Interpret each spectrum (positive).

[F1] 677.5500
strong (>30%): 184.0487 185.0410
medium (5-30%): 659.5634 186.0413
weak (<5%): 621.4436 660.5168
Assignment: Reads as inorganic or metal-containing ion. This scan alone may not settle the call. RT 1928 s.

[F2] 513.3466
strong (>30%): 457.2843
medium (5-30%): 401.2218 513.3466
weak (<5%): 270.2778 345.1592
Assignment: Tentative composition C32H50O3P+. RT 1897 s.
Candidates for C32H49O3P [M+H]+, with the chance of each: CC(C)COp1oc2c(C(C)(C)C)cc(C(C)(C)C)cc2c2cc(C(C)(C)C)cc(C(C)(C)C)c2o1 (0.12) | CCCCOp1oc2c(C(C)(C)C)cc(C(C)(C)C)cc2c2cc(C(C)(C)C)cc(C(C)(C)C)c2o1 (in silico) (0.08) | CC(C)COp1oc2c(CC(C)C)cc(CC(C)C)cc2c2cc(CC(C)C)cc(CC(C)C)c2o1 (0.04) | not listed (0.76)
Peak assignments: m/z 513.3466 C32H50O3P+ precursor | m/z 457.2843 C28H42O3P+ | m/z 401.2218 C24H34O3P+

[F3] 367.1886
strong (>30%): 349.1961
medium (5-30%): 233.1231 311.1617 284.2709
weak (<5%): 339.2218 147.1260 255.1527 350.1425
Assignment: Ion formula C23H27O4+; adduct and structure open. This scan alone may not settle the call. Much of the strong signal is not assigned to this ion. RT 1873 s.

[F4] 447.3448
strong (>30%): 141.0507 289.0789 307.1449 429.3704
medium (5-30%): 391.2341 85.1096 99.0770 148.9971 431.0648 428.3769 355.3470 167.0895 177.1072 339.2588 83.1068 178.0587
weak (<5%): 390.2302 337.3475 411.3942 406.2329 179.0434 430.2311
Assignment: Tentative composition C28H47O4+. This scan alone may not settle the call. Much of the strong signal is not assigned to this ion. RT 1883 s.

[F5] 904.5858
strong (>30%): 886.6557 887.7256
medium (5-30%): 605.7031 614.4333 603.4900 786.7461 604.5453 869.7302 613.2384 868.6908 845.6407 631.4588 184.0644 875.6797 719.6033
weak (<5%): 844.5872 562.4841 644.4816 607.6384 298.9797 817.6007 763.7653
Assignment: Tentative composition C47H87NO13P+. Much of the strong signal is not assigned to this ion. RT 1905 s.

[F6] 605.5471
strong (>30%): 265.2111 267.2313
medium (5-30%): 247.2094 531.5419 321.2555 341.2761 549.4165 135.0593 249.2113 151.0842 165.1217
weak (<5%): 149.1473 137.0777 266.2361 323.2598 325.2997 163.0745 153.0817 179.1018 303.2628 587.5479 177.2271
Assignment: Tentative composition C39H73O4+. RT 1877 s.

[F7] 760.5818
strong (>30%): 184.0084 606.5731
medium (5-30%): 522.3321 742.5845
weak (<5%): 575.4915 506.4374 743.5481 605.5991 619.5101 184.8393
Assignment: Tentative composition C42H83NO8P+. This scan alone may not settle the call. RT 1878 s.

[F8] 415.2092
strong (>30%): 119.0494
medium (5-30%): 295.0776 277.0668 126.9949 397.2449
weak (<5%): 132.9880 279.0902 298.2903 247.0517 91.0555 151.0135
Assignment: Tentative composition C24H31O6+. This scan alone may not settle the call. RT 1930 s.
Candidates for C24H30O6 [M+H]+, with the chance of each: CCc1ccc(C2OC3COC(c4ccc(CC)cc4)OC3C(C(O)CO)O2)cc1 (0.13) | Dimethyldibenzylidene sorbitol, Cc1ccc(C2OC3COC(c4ccc(C)c(C)c4)OC3C(C(O)CO)O2)cc1C (0.06) | not listed (0.81)
Peak assignments: m/z 119.0494 C8H7O+

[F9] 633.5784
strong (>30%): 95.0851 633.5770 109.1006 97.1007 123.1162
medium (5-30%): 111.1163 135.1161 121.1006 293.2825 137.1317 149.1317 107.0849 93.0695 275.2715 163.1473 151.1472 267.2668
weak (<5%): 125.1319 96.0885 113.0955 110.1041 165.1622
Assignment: Tentative composition C41H77O4+. RT 1899 s.
Peak assignments: m/z 633.5770 C41H77O4+ precursor | m/z 293.2825 C20H37O+ | m/z 275.2715 C20H35+ | m/z 267.2668 C18H35O+ | m/z 163.1473 C12H19+ | m/z 151.1472 C11H19+ | m/z 149.1317 C11H17+ | m/z 137.1317 C10H17+ | m/z 135.1161 C10H15+ | m/z 125.1319 C9H17+ | m/z 123.1162 C9H15+ | m/z 121.1006 C9H13+ | m/z 111.1163 C8H15+ | m/z 109.1006 C8H13+ | m/z 107.0849 C8H11+ | m/z 97.1007 C7H13+ | m/z 95.0851 C7H11+ | m/z 93.0695 C7H9+

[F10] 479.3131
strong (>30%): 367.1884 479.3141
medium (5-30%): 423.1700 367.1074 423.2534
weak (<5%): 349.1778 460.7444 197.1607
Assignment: Ranked ion formulas (unconfirmed): C31H43O4+ 0.16. RT 1870 s.

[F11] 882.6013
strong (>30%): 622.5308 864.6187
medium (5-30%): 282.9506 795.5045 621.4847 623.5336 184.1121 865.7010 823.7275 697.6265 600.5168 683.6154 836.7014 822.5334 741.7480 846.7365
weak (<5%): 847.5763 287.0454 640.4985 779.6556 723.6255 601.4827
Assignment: Tentative composition C45H89NO13P+. This ion alone may not settle the call. RT 1884 s.

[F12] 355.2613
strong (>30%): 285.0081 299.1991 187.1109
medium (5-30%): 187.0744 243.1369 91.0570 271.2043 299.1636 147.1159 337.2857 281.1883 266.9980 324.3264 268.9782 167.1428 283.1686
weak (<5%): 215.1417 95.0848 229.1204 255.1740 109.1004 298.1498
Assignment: Tentative composition C24H35O2+. This scan alone may not settle the call. RT 1900 s.
Peak assignments: m/z 299.1991 C20H27O2+ | m/z 283.1686 C19H23O2+ | m/z 281.1883 C20H25O+ | m/z 271.2043 C19H27O+ | m/z 255.1740 C18H23O+ | m/z 243.1369 C16H19O2+ | m/z 229.1204 C15H17O2+ | m/z 215.1417 C15H19O+ | m/z 187.1109 C13H15O+ | m/z 187.0744 C12H11O2+ | m/z 167.1428 C11H19O+ | m/z 147.1159 C11H15+ | m/z 109.1004 C8H13+ | m/z 95.0848 C7H11+

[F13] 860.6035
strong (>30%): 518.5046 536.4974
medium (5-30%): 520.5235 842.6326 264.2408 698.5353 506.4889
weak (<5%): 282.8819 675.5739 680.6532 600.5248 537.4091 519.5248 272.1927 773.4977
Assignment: Tentative composition C46H86NO13+. RT 1935 s.

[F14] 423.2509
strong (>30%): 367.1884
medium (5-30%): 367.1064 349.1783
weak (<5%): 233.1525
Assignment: Ranked ion formulas (unconfirmed): C27H35O4+ 0.78. If C27H35O4+: peaks explained: 367.1884 C23H27O4+, 349.1783 C23H25O3+. Mass differences fit C4H8 to 367.1884. RT 1875 s.

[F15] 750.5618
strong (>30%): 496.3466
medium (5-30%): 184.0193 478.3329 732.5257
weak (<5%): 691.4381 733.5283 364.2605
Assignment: Tentative composition C40H81NO9P+. This scan alone may not settle the call. RT 1920 s.

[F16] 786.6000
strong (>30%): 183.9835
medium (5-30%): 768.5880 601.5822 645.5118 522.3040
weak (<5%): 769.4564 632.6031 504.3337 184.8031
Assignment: Tentative composition C44H85NO8P+. This scan alone may not settle the call. Much of the strong signal is not assigned to this ion. RT 1938 s.

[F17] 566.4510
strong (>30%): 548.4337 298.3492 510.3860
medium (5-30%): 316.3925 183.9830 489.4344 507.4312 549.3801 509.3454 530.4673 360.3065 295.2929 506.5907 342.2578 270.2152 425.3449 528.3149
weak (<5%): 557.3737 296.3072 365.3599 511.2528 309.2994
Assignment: Ion formula C30H65NO6P+; adduct and structure open. This scan alone may not settle the call. RT 1910 s.

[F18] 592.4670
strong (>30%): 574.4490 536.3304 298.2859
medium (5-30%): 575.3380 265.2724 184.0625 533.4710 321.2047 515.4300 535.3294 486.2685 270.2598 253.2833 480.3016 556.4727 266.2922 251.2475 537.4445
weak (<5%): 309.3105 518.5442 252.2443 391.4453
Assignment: Ion formula C32H67NO6P+; adduct and structure open. This scan alone may not settle the call. RT 1897 s.

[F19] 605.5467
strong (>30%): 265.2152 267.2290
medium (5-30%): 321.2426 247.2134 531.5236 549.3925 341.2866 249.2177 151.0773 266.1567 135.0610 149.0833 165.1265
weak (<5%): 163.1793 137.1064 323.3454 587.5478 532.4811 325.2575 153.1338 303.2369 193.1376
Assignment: Tentative composition C39H73O4+. This scan alone may not settle the call. RT 1943 s.

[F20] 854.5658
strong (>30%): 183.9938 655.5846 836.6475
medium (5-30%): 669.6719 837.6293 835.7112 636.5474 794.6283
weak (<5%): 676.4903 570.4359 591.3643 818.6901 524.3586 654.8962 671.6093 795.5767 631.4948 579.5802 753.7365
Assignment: Tentative composition C50H81NO8P+. This scan alone may not settle the call. RT 1920 s.

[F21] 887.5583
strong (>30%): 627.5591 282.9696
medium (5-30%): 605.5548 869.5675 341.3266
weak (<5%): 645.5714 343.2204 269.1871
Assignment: Likely the lipid PI 38:4 (C47H83O13P, [M+H]+). This scan alone may not settle the call. RT 1923 s.

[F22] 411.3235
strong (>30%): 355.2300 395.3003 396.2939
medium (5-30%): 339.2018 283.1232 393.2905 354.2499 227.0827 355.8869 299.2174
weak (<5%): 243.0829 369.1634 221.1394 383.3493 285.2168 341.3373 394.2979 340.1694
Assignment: Tentative composition C28H43O2+. This scan alone may not settle the call. Much of the strong signal is not assigned to this ion. RT 1907 s.

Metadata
Organism: Homo sapiens
Instrument: LTQ Orbitrap Velos
Preparation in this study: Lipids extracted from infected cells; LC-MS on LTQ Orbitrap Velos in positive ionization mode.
This injection: method: lipidomics, positive ionization, LTQ Orbitrap Velos; treatment: icSARS-CoV infection; strain: 2B4; material: cells; time: 48 h post-infection; dose: MOI 5
Study: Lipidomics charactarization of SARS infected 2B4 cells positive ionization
Tags: proteomics
